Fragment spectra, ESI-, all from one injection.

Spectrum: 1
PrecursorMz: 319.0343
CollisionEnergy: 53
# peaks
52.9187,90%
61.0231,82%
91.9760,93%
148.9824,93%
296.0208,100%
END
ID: Reads as inorganic or metal-containing ion. RT 16.5 min.

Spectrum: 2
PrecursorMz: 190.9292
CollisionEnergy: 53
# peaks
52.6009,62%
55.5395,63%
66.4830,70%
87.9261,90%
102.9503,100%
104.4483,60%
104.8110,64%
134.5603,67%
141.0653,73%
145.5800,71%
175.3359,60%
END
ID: Reads as inorganic or metal-containing ion. A better scan would help confirm this. RT 16.6 min.

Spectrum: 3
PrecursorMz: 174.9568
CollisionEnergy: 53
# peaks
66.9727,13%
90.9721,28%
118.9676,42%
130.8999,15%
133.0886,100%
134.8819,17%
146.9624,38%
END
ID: Reads as inorganic or metal-containing ion. A better scan would help confirm this. RT 16.6 min.

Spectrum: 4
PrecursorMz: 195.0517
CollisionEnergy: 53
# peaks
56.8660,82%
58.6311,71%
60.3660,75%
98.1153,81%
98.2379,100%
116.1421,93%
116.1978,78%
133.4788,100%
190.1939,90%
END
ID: Best ion formula, uncertain: C7H7N4O3-. A better scan would help confirm this. Much of the strong signal is not assigned to this ion. RT 16.6 min.

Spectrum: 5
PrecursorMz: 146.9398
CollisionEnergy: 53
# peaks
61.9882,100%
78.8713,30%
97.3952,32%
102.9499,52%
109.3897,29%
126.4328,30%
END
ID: Reads as inorganic or metal-containing ion. A better scan would help confirm this. RT 16.6 min.

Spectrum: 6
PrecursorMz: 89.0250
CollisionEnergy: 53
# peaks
71.0138,3% <C3H3O2- (H2O lost)>
72.9935,1% <C2HO3- (CH4 lost)>
87.0093,2%
89.0251,100% <C3H5O3- (precursor)>
END
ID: Ion C3H5O3-, likely [M-H]- of C3H6O3; structure open. RT 16.7 min.
Structure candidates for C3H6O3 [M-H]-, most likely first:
0.17 Lactic acid, CC(O)C(=O)O
0.08 1,1-dihydroxypropan-2-one, CC(=O)C(O)O
0.06 Dihydroxyacetone, O=C(CO)CO
0.05 prop-2-ene-1,1,2-triol, C=C(O)C(O)O
0.04 3,3-dihydroxypropanal, O=CCC(O)O
0.60 none of these

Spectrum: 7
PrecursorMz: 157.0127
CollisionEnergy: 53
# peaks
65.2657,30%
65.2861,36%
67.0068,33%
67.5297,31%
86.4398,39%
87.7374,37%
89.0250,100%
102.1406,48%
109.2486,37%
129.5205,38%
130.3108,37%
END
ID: Best ion formula, uncertain: C5H2N4NaO-. This ion alone may not settle the call. Much of the strong signal is not assigned to this ion. RT 16.7 min.

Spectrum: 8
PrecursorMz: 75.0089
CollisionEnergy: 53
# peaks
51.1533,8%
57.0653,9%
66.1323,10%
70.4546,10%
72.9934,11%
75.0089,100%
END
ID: Ion C2H3O3-, likely [M-H]- of C2H4O3; structure open. RT 16.7 min.

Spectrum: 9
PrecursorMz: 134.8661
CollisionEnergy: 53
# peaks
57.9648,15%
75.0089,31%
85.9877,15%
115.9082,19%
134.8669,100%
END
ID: Reads as inorganic or metal-containing ion. The spectrum may be mixed. RT 16.7 min.

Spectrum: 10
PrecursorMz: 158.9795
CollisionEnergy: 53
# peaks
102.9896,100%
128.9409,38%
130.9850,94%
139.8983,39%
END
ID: Reads as inorganic or metal-containing ion. RT 16.7 min.

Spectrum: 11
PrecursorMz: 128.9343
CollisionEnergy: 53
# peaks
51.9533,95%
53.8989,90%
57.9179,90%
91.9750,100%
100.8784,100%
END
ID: Reads as inorganic or metal-containing ion. The spectrum may be mixed. RT 16.8 min.

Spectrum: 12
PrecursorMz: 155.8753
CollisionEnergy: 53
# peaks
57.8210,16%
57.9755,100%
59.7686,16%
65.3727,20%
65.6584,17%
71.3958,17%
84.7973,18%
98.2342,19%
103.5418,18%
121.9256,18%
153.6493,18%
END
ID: Reads as inorganic or metal-containing ion. RT 16.8 min.

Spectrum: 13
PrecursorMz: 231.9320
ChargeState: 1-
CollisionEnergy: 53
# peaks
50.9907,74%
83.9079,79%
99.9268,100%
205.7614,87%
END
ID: Reads as inorganic or metal-containing ion. RT 16.8 min.

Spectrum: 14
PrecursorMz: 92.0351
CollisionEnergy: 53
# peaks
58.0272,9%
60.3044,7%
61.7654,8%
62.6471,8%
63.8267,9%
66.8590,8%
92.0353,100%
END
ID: Best ion formula, uncertain: C2H6NO3-. A better scan would help confirm this. RT 16.9 min.

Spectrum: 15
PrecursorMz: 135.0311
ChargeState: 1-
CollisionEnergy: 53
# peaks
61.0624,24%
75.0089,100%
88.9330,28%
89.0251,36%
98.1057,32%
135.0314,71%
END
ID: Best ion formula, uncertain: C5H3N4O-. Much of the strong signal is not assigned to this ion. RT 16.9 min.

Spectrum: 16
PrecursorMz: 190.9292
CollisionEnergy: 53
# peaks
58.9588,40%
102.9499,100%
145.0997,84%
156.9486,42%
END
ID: Reads as inorganic or metal-containing ion. RT 16.9 min.

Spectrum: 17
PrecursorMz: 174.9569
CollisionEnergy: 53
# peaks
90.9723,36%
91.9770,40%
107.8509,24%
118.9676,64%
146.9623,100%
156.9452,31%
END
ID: Reads as inorganic or metal-containing ion. A better scan would help confirm this. RT 16.9 min.

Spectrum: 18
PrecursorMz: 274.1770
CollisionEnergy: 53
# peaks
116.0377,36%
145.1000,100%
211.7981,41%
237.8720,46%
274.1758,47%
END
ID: Best ion formula, uncertain: C12H24N3O4-. A better scan would help confirm this. Much of the strong signal is not assigned to this ion. RT 17.0 min.

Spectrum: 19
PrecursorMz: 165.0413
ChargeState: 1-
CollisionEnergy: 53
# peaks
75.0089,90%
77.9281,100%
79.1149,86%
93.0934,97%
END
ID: Best ion formula, uncertain: C6H5N4O2-. Much of the strong signal is not assigned to this ion. RT 17.0 min.

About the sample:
Sample origin: Rattus norvegicus
Acquired on: Thermo Q Exactive Orbitrap
Time: 3 weeks treatment
Health: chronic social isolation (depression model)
Material: serum
Treatment: vehicle (saline)
Run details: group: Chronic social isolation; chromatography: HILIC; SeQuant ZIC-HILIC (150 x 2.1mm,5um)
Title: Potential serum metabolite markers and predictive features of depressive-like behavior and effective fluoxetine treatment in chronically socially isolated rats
